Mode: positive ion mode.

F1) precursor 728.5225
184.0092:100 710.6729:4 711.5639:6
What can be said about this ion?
Tentative composition C40H75NO8P+. Observed at 15.4 min.

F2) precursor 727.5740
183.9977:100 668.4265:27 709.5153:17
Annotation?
Tentative composition C41H80N2O6P+. This scan alone may not settle the call. Some main peaks are unassigned, so the spectrum may be mixed. Observed at 17.3 min.

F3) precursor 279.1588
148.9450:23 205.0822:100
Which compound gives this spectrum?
Tentative composition C16H23O4+. Some main peaks are unassigned, so the spectrum may be mixed. Observed at 15.6 min.

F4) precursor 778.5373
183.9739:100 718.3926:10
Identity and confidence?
Tentative composition C44H77NO8P+. Some main peaks are unassigned, so the spectrum may be mixed. Observed at 16.2 min.

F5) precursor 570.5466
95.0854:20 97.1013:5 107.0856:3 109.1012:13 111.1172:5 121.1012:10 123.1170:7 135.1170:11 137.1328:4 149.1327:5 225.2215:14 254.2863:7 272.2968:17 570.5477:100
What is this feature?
Fragments with one fitting formula: 149.1327 C11H17+, 137.1328 C10H17+, 135.1170 C10H15+, 123.1170 C9H15+, 121.1012 C9H13+, 111.1172 C8H15+, 109.1012 C8H13+, 107.0856 C8H11+, 97.1013 C7H13+, 95.0854 C7H11+. Observed at 15.3 min.

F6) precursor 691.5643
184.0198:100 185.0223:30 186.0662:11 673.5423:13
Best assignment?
Reads as inorganic or metal-containing ion. This scan alone may not settle the call. Observed at 17.2 min.

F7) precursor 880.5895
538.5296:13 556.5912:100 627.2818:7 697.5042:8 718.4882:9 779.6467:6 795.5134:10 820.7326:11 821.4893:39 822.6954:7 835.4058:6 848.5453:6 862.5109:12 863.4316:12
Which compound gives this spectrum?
Tentative composition C45H87NO13P+. Observed at 17.2 min.

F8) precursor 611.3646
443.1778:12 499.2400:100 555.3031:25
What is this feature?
Tentative composition C40H52O3P+. Likely class: Benzene and substituted derivatives. Observed at 16.5 min.
Fragment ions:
  m/z 443.1778 C28H28O3P+
  m/z 499.2400 C32H36O3P+
  m/z 555.3031 C36H44O3P+ (C4H8 lost)
Structure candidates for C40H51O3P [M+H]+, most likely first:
  CC(C)(C)c1ccc(OP(Oc2ccc(-c3ccccc3)cc2)Oc2ccc(C(C)(C)C)cc2C(C)(C)C)c(C(C)(C)C)c1 (in silico) (10%)
  not listed (90%)

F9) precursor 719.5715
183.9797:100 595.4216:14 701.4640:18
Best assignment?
Likely formula C39H79N2O7P ([M+H]+, ion C39H80N2O7P+). This scan alone may not settle the call. Observed at 17.6 min.

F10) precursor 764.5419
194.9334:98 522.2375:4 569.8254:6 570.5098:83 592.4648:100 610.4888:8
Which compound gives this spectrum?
Tentative composition C40H79NO10P+. This scan alone may not settle the call. Observed at 15.9 min.
Fragment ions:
  m/z 194.9334 C3O8P+
  m/z 570.5098 C34H68NO5+

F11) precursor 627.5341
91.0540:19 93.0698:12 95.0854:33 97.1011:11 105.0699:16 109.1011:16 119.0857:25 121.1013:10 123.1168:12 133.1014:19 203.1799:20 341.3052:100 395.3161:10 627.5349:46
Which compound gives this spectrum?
Tentative composition C41H71O4+. Observed at 17.1 min.
Fragment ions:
  m/z 91.0540 C7H7+
  m/z 93.0698 C7H9+
  m/z 95.0854 C7H11+
  m/z 97.1011 C7H13+
  m/z 105.0699 C8H9+
  m/z 109.1011 C8H13+
  m/z 119.0857 C9H11+
  m/z 121.1013 C9H13+
  m/z 123.1168 C9H15+
  m/z 133.1014 C10H13+
  m/z 203.1799 C15H23+
  m/z 341.3052 C21H41O3+
  m/z 395.3161 C24H43O4+
  m/z 627.5349 precursor

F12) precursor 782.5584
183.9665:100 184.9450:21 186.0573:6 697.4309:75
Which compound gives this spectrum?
Tentative composition C44H79NO8P+. What was isolated is the M+2 isotope of that ion. Observed at 16.2 min.

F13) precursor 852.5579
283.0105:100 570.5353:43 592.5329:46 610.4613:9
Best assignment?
Tentative composition C43H83NO13P+. This ion alone may not settle the call. Observed at 15.5 min.

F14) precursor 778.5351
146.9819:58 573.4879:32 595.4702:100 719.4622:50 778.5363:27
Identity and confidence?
Tentative composition C42H78NNaO8P+. Observed at 17.6 min.
Fragment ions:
  m/z 146.9819 C2H5NaO4P+
  m/z 719.4622 C39H69NaO8P+ (C3H9N lost)
  m/z 778.5363 precursor

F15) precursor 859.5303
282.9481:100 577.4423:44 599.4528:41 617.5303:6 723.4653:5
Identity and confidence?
Likely formula C43H81O13P ([M+Na]+, ion C43H81NaO13P+). This scan alone may not settle the call. Observed at 16.7 min.
Fragment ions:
  m/z 282.9481 C6H4O11P+
  m/z 577.4423 C33H62NaO6+
  m/z 599.4528 C34H63O8+

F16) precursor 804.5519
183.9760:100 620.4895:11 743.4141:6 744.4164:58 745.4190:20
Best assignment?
Tentative composition C46H79NO8P+. Observed at 16.3 min.

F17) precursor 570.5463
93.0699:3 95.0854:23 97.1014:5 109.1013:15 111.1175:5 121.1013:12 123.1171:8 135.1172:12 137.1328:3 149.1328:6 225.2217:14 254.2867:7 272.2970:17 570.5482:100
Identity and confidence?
Fragments with one fitting formula: 149.1328 C11H17+, 137.1328 C10H17+, 135.1172 C10H15+, 123.1171 C9H15+, 121.1013 C9H13+, 111.1175 C8H15+, 109.1013 C8H13+, 97.1014 C7H13+, 95.0854 C7H11+, 93.0699 C7H9+. Observed at 16.0 min.

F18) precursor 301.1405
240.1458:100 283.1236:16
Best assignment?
Tentative composition C16H22NaO4+. This scan alone may not settle the call. Some main peaks are unassigned, so the spectrum may be mixed. Observed at 16.4 min.

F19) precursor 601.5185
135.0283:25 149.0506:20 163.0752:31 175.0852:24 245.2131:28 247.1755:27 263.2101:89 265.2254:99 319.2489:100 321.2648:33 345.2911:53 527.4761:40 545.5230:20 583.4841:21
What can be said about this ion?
Tentative composition C39H69O4+. This scan alone may not settle the call. Some main peaks are unassigned, so the spectrum may be mixed. Observed at 15.6 min.

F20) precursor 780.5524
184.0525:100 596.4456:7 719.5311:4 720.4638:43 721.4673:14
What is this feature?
Probably PC 36:5, C44H78NO8P, as [M+H]+. This scan alone may not settle the call. Observed at 17.2 min.
Fragment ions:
  m/z 596.4456 C34H63NO5P+

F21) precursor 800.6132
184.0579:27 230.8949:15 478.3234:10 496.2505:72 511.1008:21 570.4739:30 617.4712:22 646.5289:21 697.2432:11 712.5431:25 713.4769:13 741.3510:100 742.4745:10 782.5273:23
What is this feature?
Tentative composition C45H87NO8P+. This scan alone may not settle the call. Some main peaks are unassigned, so the spectrum may be mixed. Observed at 16.0 min.

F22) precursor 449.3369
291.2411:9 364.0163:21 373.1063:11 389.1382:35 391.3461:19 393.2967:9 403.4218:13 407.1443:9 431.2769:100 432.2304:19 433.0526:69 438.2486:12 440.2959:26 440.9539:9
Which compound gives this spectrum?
Tentative composition C26H45N2O4+. This scan alone may not settle the call. Some main peaks are unassigned, so the spectrum may be mixed. Observed at 16.2 min.

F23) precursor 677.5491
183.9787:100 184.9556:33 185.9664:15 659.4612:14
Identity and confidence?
Reads as inorganic or metal-containing ion. This scan alone may not settle the call. Observed at 16.1 min.

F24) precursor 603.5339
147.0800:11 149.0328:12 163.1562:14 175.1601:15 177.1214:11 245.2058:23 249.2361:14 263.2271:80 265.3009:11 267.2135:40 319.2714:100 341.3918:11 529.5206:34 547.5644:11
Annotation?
Tentative composition C39H71O4+. Some main peaks are unassigned, so the spectrum may be mixed. Observed at 17.3 min.

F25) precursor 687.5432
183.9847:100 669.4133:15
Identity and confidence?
Ion formula C38H76N2O6P+; adduct and structure open. This scan alone may not settle the call. Some main peaks are unassigned, so the spectrum may be mixed. Observed at 15.4 min.

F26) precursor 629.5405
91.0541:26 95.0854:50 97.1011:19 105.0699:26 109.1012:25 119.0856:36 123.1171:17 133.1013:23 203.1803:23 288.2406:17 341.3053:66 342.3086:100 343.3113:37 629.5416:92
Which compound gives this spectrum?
Tentative composition C41H71O4+. What was isolated is the M+2 isotope of that ion. Observed at 16.9 min.

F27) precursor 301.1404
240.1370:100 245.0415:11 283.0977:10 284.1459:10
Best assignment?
Tentative composition C16H22NaO4+. This scan alone may not settle the call. Observed at 15.8 min.

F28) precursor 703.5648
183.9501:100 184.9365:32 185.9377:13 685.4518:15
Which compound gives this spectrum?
Tentative composition C39H78N2O6P+. What was isolated is the M+2 isotope of that ion. Observed at 16.7 min.

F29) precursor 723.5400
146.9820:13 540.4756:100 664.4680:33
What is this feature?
Tentatively the lipid SM 34:2;O2 (C39H77N2O6P, [M+Na]+). Observed at 16.5 min.
Fragment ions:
  m/z 146.9820 C2H5NaO4P+
  m/z 664.4680 C36H68NNaO6P+ (C3H9N lost)

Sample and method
Instrument: LTQ Velos ETD
Run type: pooled QC
Method: LC-MS/MS lipidomics positive mode
Title: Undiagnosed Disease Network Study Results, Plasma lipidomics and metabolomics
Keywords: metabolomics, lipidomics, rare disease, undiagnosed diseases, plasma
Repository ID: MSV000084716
